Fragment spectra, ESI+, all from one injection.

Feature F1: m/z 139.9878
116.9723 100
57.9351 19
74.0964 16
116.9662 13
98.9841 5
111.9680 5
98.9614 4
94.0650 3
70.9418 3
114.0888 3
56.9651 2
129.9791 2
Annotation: Likely inorganic or metal-containing ion. (p = 0.80). RT = 9.7 min

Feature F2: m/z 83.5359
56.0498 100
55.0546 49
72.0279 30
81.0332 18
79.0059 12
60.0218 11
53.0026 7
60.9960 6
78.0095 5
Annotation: No annotation. RT = 9.7 min

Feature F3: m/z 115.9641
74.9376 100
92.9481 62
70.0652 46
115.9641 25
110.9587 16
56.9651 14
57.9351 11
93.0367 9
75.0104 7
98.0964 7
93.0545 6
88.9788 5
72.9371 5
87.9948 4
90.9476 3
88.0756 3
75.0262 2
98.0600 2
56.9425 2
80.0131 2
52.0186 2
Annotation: Likely inorganic or metal-containing ion. (p = 0.80). RT = 9.7 min

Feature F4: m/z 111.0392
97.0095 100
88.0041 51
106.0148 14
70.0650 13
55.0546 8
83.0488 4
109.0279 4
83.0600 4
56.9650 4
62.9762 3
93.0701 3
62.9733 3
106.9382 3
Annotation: Unassigned. RT = 9.7 min

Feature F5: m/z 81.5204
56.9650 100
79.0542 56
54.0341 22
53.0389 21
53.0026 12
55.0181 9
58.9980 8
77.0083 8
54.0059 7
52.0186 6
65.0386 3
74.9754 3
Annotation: Unassigned. RT = 9.7 min

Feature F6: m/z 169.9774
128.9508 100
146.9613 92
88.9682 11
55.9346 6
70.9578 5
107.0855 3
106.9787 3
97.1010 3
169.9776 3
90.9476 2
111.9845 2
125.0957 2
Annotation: Likely inorganic or metal-containing ion. (p = 0.80). RT = 9.7 min

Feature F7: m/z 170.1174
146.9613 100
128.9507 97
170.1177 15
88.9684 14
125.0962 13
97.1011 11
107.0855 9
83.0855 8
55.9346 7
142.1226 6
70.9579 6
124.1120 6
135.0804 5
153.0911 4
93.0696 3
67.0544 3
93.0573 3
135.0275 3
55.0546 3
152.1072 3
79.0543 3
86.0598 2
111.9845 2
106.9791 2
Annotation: Composition C9H16NO2+; not identified further. Some main peaks are unassigned, so the spectrum may be mixed. RT = 9.7 min

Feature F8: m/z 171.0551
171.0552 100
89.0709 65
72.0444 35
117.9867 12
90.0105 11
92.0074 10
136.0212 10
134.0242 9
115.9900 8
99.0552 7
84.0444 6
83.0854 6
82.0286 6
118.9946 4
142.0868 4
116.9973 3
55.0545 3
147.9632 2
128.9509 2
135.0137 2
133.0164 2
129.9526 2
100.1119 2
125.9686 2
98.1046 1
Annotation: Composition C10H7N2O+; not identified further. This ion alone may not settle the call. RT = 9.7 min

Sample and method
Source: Homo sapiens
Method: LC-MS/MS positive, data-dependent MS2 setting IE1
Material: serum
Data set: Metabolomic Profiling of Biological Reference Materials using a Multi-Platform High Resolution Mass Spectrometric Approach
Tags: Metabolomics, Biofluid
